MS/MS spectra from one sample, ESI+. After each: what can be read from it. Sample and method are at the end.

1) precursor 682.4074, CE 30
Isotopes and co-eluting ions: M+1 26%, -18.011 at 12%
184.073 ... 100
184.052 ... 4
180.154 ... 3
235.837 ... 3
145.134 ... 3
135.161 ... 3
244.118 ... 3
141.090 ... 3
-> A weak lead: LPS 30:6, C36H60NO9P, [M+H]+. It comes off at 2.6 min.
Annotated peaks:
m/z 184.073 C5H15NO4P+

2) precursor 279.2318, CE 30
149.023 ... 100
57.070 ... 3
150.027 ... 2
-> The ion is C18H31O2+. A better scan would help confirm this. Some main peaks are unassigned, so the spectrum may be mixed. The spectrum may be mixed. It comes off at 2.6 min.

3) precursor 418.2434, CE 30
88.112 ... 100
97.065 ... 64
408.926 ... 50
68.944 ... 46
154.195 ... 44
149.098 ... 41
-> Best ion formula, uncertain: C20H36NO8+. A better scan would help confirm this. Some main peaks are unassigned, so the spectrum may be mixed. The spectrum may be mixed. It comes off at 2.6 min.

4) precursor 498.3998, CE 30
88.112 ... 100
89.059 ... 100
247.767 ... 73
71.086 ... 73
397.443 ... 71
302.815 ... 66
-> Best ion formula, uncertain: C25H56NO8+. A better scan would help confirm this. The spectrum may be mixed. It comes off at 2.5 min.
Annotated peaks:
m/z 71.086 C5H11+
m/z 89.059 C4H9O2+

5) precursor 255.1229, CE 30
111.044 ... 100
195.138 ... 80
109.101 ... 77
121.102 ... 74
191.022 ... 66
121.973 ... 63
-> Best ion formula, uncertain: C13H19O5+. A better scan would help confirm this. The spectrum may be mixed. It comes off at 2.6 min.
Annotated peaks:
m/z 109.101 C8H13+
m/z 111.044 C6H7O2+

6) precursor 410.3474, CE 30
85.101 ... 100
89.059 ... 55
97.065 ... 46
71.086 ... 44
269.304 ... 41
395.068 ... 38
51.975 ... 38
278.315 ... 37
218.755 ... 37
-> Likely formula C21H44O6 ([M+NH4]+, ion C21H48NO6+). A better scan would help confirm this. The spectrum may be mixed. It comes off at 2.6 min.
Annotated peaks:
m/z 71.086 C5H11+
m/z 85.101 C6H13+
m/z 97.065 C6H9O+
Possible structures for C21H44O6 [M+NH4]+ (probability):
2-[2-[2-[2-(2-undecoxyethoxy)ethoxy]ethoxy]ethoxy]ethanol, CCCCCCCCCCCOCCOCCOCCOCCOCCO, p=0.27
none of these, p=0.73

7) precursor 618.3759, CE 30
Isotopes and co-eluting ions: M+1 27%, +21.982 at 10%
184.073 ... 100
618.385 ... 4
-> Best ion formula, uncertain: C31H57NO9P+. Class: Glycerophospholipids. It comes off at 2.6 min.
Annotated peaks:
m/z 184.073 C5H15NO4P+

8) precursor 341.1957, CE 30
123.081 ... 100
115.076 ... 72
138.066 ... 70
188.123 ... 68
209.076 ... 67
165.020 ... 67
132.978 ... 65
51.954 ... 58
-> Best ion formula, uncertain: C18H29O6+. A better scan would help confirm this. The spectrum may be mixed. It comes off at 2.6 min.

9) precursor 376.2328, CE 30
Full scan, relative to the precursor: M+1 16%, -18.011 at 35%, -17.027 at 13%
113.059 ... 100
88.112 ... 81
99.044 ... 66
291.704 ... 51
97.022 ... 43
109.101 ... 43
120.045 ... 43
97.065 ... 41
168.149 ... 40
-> Best ion formula, uncertain: C18H34NO7+. A better scan would help confirm this. It comes off at 2.6 min.
Annotated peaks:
m/z 88.112 C5H14N+
m/z 97.065 C6H9O+
m/z 99.044 C5H7O2+
m/z 109.101 C8H13+
m/z 113.059 C6H9O2+
m/z 120.045 C7H6NO+

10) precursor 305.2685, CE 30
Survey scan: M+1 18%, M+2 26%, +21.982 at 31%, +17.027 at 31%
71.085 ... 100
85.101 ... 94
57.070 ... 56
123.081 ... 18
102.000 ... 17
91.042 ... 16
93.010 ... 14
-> Likely formula C17H36O4 ([M+H]+, ion C17H37O4+). It comes off at 2.6 min.
Annotated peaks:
m/z 57.070 C4H9+
m/z 71.085 C5H11+
m/z 85.101 C6H13+
m/z 123.081 C8H11O+
Possible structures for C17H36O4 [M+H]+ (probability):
2-[2-(2-undecoxyethoxy)ethoxy]ethanol, CCCCCCCCCCCOCCOCCOCCO, p=0.13
2-[2-[2-(8-methyldecoxy)ethoxy]ethoxy]ethanol, CCC(C)CCCCCCCOCCOCCOCCO, p=0.07
none of these, p=0.80

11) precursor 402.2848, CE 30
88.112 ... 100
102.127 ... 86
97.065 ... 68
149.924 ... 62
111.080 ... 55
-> Best ion formula, uncertain: C21H40NO6+. The spectrum may be mixed. It comes off at 2.5 min.
Annotated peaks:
m/z 88.112 C5H14N+
m/z 97.065 C6H9O+
m/z 102.127 C6H16N+
m/z 111.080 C7H11O+

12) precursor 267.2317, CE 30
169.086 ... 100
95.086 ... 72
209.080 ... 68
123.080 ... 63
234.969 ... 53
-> The ion is C17H31O2+. A better scan would help confirm this. The spectrum may be mixed. It comes off at 2.5 min.

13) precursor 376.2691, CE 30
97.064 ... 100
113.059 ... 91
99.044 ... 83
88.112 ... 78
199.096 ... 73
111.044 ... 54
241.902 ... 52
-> Best ion formula, uncertain: C19H38NO6+. The spectrum may be mixed. It comes off at 2.6 min.
Annotated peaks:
m/z 88.112 C5H14N+
m/z 97.064 C6H9O+
m/z 99.044 C5H7O2+
m/z 111.044 C6H7O2+
m/z 113.059 C6H9O2+
m/z 199.096 C10H15O4+

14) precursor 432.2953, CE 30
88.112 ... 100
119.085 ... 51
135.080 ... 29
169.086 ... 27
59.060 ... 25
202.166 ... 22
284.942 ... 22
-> By mass alone: 169.086 C9H13O3+, 119.085 C9H11+, 88.112 C5H14N+, 59.060 C2H7N2+. Ranked ion formulas (unconfirmed): C22H42NO7+ 0.47. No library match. The spectrum may be mixed. It comes off at 2.6 min.

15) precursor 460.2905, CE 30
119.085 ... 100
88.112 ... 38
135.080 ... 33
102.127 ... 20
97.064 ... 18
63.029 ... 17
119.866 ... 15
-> Ranked ion formulas (unconfirmed): C23H42NO8+ 0.88. Under C23H42NO8+: assigned ions: 135.080 C9H11O+, 119.085 C9H11+, 97.064 C6H9O+. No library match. The spectrum may be mixed. It comes off at 2.6 min.

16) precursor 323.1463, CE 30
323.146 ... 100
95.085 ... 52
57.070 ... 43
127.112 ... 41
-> Best ion formula, uncertain: C15H24NaO6+. This ion alone may not settle the call. The spectrum may be mixed. It comes off at 2.6 min.
Annotated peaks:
m/z 57.070 C4H9+
m/z 95.085 C7H11+
m/z 127.112 C8H15O+
m/z 323.146 precursor

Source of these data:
Source: Caenorhabditis elegans
Mass spectrometer: Thermo Orbitrap ID-X Tribrid
Run details: method: positive mode lipidomics, C18; material: whole worms (day 1 adults); genotype: osm-8(dr170) mutant; time: day 1 adult; medium: NGM plates with OP50, 51 mM NaCl; sample source: C.Elegans tissue
Dataset: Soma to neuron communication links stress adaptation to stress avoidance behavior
